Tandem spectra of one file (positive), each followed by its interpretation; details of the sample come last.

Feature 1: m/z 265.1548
265.155:65 C14H21N2O3+ precursor
252.160:22
250.144:22
238.107:43
210.076:19
182.985:52
167.013:22
163.039:46 C9H7O3+
158.961:23
154.086:74 C8H12NO2+
146.081:25 C6H12NO3+
141.959:22
137.060:100 C8H9O2+
125.987:19
Interpretation: Tentative composition C14H21N2O3+.

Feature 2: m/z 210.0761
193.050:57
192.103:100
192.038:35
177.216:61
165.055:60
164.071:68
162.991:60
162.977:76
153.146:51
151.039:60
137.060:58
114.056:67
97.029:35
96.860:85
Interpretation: Tentative composition C10H12NO4+. Some main peaks are unassigned, so the spectrum may be mixed.

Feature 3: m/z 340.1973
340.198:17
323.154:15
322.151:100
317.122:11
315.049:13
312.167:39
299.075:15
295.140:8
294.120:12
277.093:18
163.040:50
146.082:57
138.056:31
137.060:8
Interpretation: Precursor loses C2H4 to 312.167. Fragments with one fitting formula: 146.082 C6H12NO3+, 138.056 C7H8NO2+.

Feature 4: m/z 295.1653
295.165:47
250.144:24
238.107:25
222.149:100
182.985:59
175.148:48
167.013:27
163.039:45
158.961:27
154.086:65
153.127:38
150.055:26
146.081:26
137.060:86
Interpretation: The ion is C15H23N2O4+. A better scan would help confirm this.

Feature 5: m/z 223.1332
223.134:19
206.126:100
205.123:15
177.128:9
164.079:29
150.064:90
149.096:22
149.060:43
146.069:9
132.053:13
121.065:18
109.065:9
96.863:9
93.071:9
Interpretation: The ion is C13H19O3+. Some main peaks are unassigned, so the spectrum may be mixed.

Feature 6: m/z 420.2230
223.133:50 C13H19O3+
205.123:22 C13H17O2+
193.123:100 C12H17O2+
177.128:10 C12H17O+
175.112:22 C12H15O+
163.112:5 C11H15O+
162.985:11
153.149:6
153.092:20 C9H13O2+
121.066:9 C8H9O+
109.066:10 C7H9O+
96.865:17
96.858:9
95.087:7 C7H11+
Interpretation: C19H34NO9+; most likely C19H30O9 as [M+NH4]+. No structure assigned.
Chance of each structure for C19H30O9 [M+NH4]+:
Spionoside B, CC(C=CC1(O)C2(C)COC1(C)CC(=O)C2)OC1OC(CO)C(O)C(O)C1O 0.17
CC(CCC1C(C(=O)O)=CC(=O)CC1(C)C)OC1OC(CO)C(O)C(O)C1O 0.04
none of these 0.79

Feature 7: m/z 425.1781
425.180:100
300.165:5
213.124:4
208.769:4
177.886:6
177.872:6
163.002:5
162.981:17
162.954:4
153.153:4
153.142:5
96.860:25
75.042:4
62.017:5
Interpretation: Tentative composition C19H30NaO9+. This ion alone may not settle the call.

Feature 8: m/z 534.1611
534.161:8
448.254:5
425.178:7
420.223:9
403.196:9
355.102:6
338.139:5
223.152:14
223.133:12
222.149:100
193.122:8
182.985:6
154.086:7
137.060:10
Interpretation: The ion is C25H28NO12+. A better scan would help confirm this.

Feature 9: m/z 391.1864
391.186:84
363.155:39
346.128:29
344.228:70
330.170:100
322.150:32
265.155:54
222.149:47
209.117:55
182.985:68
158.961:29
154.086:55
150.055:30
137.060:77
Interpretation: Unassigned.

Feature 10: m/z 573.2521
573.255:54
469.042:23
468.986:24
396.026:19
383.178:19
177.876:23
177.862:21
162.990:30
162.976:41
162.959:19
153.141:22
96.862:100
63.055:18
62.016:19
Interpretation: The ion is C25H42NaO13+. This ion alone may not settle the call. Some main peaks are unassigned, so the spectrum may be mixed.

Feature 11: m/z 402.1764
319.222:5
304.164:5
240.771:4
240.094:9
195.066:65 C10H11O4+
191.108:5 C12H15O2+
177.056:100 C10H9O3+
145.029:19 C9H5O2+
96.863:25
61.938:5
Interpretation: Tentative composition C18H28NO9+.

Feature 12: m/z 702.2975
702.298:47 C32H48NO16+ precursor
612.165:18
611.162:66
402.177:50 C18H28NO9+
379.101:45
374.145:75 C16H24NO9+
322.150:100 C13H24NO8+
315.048:17
299.074:30
277.092:19 C11H17O8+
195.066:76 C10H11O4+
177.055:44 C10H9O3+
146.081:44 C6H12NO3+
138.055:25 C7H8NO2+
Interpretation: Tentative composition C32H48NO16+.

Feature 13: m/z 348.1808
348.181:100 C19H26NO5+ precursor
300.158:1
227.108:2 C15H15O2+
215.107:2
173.060:2
165.055:2
164.071:56 C9H10NO2+
162.984:3
161.060:2 C10H9O2+
153.144:1
146.060:3 C9H8NO+
141.091:1
137.060:2
95.086:1
Interpretation: C19H26NO5+; most likely C19H25NO5 as [M+H]+. No structure assigned.

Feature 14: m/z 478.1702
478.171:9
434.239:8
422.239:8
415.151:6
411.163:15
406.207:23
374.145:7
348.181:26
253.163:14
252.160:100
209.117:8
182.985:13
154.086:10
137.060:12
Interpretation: The ion is C23H28NO10+. A better scan would help confirm this.

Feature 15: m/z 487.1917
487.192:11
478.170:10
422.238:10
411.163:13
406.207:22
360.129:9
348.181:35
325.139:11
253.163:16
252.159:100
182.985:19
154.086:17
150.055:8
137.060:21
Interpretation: Tentative composition C21H31N2O11+. A better scan would help confirm this.
